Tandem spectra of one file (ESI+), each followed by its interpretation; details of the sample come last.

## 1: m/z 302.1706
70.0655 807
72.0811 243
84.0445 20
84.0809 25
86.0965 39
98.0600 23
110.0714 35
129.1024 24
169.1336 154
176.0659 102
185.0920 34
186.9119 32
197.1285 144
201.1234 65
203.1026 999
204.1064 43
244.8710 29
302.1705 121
Tentatively Val-Pro-Ser, CC(C)C(N)C(=O)N1CCCC1C(=O)NC(CO)C(=O)O or a related isomer (C13H23N3O5, [M+H]+). Class: Polypeptides. Eluted at 33 s.
Structure candidates for C13H23N3O5 [M+H]+, most likely first: 58% Val-Pro-Ser, CC(C)C(N)C(=O)N1CCCC1C(=O)NC(CO)C(=O)O | 42% other
Annotated peaks: 302.1705: C13H24N3O5+ precursor | 203.1026: C8H15N2O4+ loss of C5H9NO | 201.1234: C9H17N2O3+ | 197.1285: C10H17N2O2+ | 176.0659: C5H10N3O4+ | 169.1336: C9H17N2O+ | 72.0811: C4H10N+ | 70.0655: C4H8N+

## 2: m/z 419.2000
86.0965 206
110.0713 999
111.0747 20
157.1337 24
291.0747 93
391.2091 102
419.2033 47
Low-mass fragments fit 110.0713 C5H8N3+, 86.0965 C5H12N+. Possible markers: 110.0713 (histidine immonium), 86.0965 (leucine or isoleucine immonium). Eluted at 57 s.

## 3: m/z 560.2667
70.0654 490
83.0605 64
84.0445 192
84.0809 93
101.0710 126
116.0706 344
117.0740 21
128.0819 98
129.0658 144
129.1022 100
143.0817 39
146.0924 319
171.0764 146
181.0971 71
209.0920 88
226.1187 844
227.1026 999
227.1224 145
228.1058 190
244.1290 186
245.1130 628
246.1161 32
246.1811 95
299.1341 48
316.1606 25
Low-mass fragments fit 171.0764 C7H11N2O3+, 146.0924 C5H12N3O2+, 129.1022 C6H13N2O+, 129.0658 C5H9N2O2+, 128.0819 C5H10N3O+, 116.0706 C5H10NO2+, 101.0710 C4H9N2O+, 84.0809 C5H10N+, 84.0445 C4H6NO+, 83.0605 C4H7N2+, 70.0654 C4H8N+. Possible markers: 84.0445 (glutamate or glutamine fragment), 70.0654 (proline immonium). Eluted at 27 s.

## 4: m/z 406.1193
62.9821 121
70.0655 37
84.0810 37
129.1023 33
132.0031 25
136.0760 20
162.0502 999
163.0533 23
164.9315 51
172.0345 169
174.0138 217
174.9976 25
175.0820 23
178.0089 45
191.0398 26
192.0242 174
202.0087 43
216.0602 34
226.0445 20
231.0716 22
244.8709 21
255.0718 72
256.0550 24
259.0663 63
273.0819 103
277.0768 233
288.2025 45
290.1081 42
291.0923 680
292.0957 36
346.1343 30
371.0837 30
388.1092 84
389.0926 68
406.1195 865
Neutral losses: C5H7NO3 to 277.0768. Tentative formulas, best first: C16H25ClN3O5S+ (score 0.19, explains 89%). Eluted at 31 s.

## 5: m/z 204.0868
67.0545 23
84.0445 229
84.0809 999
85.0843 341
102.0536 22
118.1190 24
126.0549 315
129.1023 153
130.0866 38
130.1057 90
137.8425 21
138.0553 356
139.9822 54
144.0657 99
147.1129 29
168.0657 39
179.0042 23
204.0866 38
Tentatively N-acetylglucosamine, CC(=O)NC1C(O)OC(CO)C(O)C1O or a related isomer (C8H15NO6, [M+H-H2O]+). Class: Organooxygen compounds. Eluted at 14 s.
Structure candidates, most likely first: 36% N-acetylglucosamine, CC(=O)NC1C(O)OC(CO)C(O)C1O as [M+H-H2O]+ | 7% CC1=NC2C(O1)OC(CO)C(O)C2O as [M+H]+ | 5% N-Acetyl-D-Mannosamine, CC(=O)NC(C=O)C(O)C(O)C(O)CO as [M+H-H2O]+ | 52% other
Annotated peaks: 204.0866: C8H14NO5+ precursor | 144.0657: C6H10NO3+ loss of C2H4O2 | 138.0553: C7H8NO2+ loss of CH6O3 | 126.0549: C6H8NO2+ loss of C2H6O3 | 84.0809: C5H10N+ | 84.0445: C4H6NO+

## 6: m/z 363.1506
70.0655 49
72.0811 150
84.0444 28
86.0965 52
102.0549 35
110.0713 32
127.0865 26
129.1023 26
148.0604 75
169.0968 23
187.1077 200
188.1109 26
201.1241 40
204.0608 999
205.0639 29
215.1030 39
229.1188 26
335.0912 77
Low-mass fragments fit 86.0965 C5H12N+, 72.0811 C4H10N+. Eluted at 53 s.

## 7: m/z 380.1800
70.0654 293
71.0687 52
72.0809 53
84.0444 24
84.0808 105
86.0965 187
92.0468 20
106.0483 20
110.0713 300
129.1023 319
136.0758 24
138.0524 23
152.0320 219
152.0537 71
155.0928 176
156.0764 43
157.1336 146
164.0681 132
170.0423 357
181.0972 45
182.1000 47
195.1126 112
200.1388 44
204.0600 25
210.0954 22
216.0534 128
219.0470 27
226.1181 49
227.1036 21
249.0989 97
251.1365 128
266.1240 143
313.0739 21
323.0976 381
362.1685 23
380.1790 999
Neutral losses: C5H7NO3 to 251.1365. Low-mass fragments fit 157.1336 C8H17N2O+, 156.0764 C6H10N3O2+, 155.0928 C6H11N4O+, 136.0758 C8H10NO+, 129.1023 C6H13N2O+, 110.0713 C5H8N3+, 86.0965 C5H12N+, 84.0808 C5H10N+, 84.0444 C4H6NO+, 72.0809 C4H10N+, 70.0654 C4H8N+. Possible markers: 110.0713 (histidine immonium), 86.0965 (leucine or isoleucine immonium), 84.0808 (lysine or pipecolate immonium). Eluted at 52 s.

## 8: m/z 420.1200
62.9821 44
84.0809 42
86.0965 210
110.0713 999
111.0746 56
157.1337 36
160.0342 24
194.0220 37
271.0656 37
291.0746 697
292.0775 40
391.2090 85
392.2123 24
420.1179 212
Tentative formulas, best first: C12H27N3O9PS+ (score 0.54, explains 78%). Top candidate: [M+H]+ of C12H26N3O9PS. Under C12H27N3O9PS+: fragment formulas: 110.0713 C5H8N3+, 86.0965 C5H12N+, 84.0809 C5H10N+. Eluted at 51 s.

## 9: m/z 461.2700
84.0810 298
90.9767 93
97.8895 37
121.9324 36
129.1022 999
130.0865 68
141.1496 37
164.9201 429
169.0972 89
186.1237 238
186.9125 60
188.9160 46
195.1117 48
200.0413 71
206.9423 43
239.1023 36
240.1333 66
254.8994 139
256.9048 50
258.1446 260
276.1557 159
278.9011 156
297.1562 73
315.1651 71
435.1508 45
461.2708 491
Low-mass fragments fit 169.0972 C8H13N2O2+, 130.0865 C6H12NO2+, 129.1022 C6H13N2O+, 84.0810 C5H10N+. Possible markers: 84.0810 (lysine or pipecolate immonium). Eluted at 16 s.

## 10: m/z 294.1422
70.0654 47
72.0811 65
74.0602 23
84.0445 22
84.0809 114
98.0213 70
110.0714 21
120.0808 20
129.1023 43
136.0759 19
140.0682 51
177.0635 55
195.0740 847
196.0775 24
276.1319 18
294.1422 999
Tentatively Gly-Pro-Val, CC(C)C(NC(=O)C1CCCN1C(=O)CN)C(=O)O or a related isomer (C12H21N3O4, [M+Na]+). Class: Polypeptides. This ion alone may not settle the call. Eluted at 39 s.
Annotated peaks: 294.1422: C12H21N3NaO4+ precursor | 195.0740: C7H12N2NaO3+ loss of C5H9NO | 177.0635: C7H10N2NaO2+ | 140.0682: C5H11NNaO2+ | 129.1023: C6H13N2O+ | 98.0213: C2H5NNaO2+ | 84.0809: C5H10N+ | 72.0811: C4H10N+ | 70.0654: C4H8N+

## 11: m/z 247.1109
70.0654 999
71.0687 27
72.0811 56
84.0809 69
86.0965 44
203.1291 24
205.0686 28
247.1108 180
[M+H]+ of C10H18N2O3S; probably Prolyl-Methionine, CSCCC(NC(=O)C1CCCN1)C(=O)O or a near isomer. Class: Carboxylic acids and derivatives. Eluted at 37 s.
Structure candidates for C10H18N2O3S [M+H]+, most likely first: 73% Prolyl-Methionine, CSCCC(NC(=O)C1CCCN1)C(=O)O | 27% other
Annotated peaks: 247.1108: C10H19N2O3S+ precursor | 86.0965: C5H12N+ | 84.0809: C5H10N+ | 72.0811: C4H10N+ | 70.0654: C4H8N+

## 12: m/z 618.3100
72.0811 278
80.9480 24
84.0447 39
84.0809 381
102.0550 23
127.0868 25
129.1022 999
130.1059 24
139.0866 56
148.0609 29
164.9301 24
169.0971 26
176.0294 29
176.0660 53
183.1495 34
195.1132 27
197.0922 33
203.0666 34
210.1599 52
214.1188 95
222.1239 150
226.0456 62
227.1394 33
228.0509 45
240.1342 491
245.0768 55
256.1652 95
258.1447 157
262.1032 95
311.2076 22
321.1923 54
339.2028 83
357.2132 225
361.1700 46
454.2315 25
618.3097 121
Likely formula C25H43N7O11 ([M+H]+, ion C25H44N7O11+). Eluted at 29 s.
Annotated peaks: 618.3097: C25H44N7O11+ precursor | 361.1700: C13H29O11+ | 321.1923: C16H25N4O3+ | 262.1032: C9H16N3O6+ | 258.1447: C11H20N3O4+ | 256.1652: C12H22N3O3+ | 245.0768: C9H13N2O6+ | 240.1342: C11H18N3O3+ | 226.0456: C8H8N3O5+ | 222.1239: C11H16N3O2+ | 214.1188: C9H16N3O3+ | 210.1599: C11H20N3O+ | 176.0660: C5H10N3O4+ | 139.0866: C7H11N2O+ | 129.1022: C6H13N2O+ | 84.0809: C5H10N+ | 72.0811: C4H10N+

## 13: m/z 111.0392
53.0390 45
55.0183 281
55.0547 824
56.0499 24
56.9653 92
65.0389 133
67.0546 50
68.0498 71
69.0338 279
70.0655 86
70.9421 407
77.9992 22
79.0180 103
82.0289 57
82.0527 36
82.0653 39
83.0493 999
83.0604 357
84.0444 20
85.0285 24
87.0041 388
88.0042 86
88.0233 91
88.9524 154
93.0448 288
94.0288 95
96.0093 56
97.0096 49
No annotation. Eluted at 54 s.

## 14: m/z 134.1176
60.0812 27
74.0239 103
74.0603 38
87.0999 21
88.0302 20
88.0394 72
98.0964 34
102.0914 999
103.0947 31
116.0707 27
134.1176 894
Best ion formula, uncertain: C6H16NO2+. Eluted at 21 s.
Annotated peaks: 134.1176: C6H16NO2+ precursor | 102.0914: C5H12NO+ loss of CH4O

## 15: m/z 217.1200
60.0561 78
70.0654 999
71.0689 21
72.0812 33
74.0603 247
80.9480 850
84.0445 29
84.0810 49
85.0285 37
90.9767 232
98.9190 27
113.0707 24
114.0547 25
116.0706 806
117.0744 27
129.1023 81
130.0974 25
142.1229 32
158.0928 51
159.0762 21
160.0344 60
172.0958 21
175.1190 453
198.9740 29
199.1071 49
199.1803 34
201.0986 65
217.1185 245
Low-mass fragments fit 129.1023 C6H13N2O+, 116.0706 C5H10NO2+, 74.0603 C3H8NO+, 70.0654 C4H8N+. Possible markers: 70.0654 (proline immonium). Eluted at 25 s.

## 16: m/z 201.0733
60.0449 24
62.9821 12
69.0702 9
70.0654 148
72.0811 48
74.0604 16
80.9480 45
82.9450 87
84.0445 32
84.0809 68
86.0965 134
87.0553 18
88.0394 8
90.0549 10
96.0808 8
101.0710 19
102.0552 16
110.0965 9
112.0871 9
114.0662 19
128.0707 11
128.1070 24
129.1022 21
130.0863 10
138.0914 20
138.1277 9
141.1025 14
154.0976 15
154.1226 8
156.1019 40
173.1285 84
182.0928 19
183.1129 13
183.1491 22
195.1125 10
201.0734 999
Low-mass fragments fit 128.0707 C6H10NO2+, 96.0808 C6H10N+, 90.0549 C3H8NO2+, 84.0445 C4H6NO+, 70.0654 C4H8N+, 69.0702 C5H9+, 60.0449 C2H6NO+. Possible markers: 84.0445 (glutamate or glutamine fragment), 70.0654 (proline immonium). Eluted at 32 s.

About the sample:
Source given for the study: food fermentation metagenome
Acquired on: Q Exactive
Study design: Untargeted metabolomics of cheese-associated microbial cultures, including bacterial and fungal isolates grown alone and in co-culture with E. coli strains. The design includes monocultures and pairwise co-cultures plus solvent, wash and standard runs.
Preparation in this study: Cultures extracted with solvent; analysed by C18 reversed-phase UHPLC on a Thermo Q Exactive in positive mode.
Method: C18 RP-UHPLC positive, Q Exactive
Project: cheese cultures - Jan 2018
Keywords: cheese, bacteria, fungi, untargeted
Accession: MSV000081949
